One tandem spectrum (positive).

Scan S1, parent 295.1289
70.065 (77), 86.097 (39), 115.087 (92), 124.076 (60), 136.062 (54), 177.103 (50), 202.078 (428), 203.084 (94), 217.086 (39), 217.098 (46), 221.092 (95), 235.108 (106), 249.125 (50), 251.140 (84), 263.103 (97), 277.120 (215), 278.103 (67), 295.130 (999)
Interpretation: Mass differences fit NH3 to 278.103, CH4O to 263.103, CO2 to 251.140, C2H4O2 to 235.108. Likely formula C14H18N2O5 ([M+H]+, ion C14H19N2O5+). RT 2.9 min.

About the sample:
Listed for the study as a whole: Synechococcus, environmental samples
Acquired on: Orbitrap Exploris 480
Study design: An interlaboratory ring trial of LC-MS/MS on dissolved organic matter (DOM) from seawater mixed with a Synechococcus algal extract at defined proportions. The design compares sample mixes of marine DOM and algal extract, with blanks and QC mixes, to test reproducibility across laboratories.
Method: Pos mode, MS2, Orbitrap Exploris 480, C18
Material: DOM extract with low algal extract (5 ug)
Dataset: DOM Interlab Ring Trial LCMS - Lab 26
Repository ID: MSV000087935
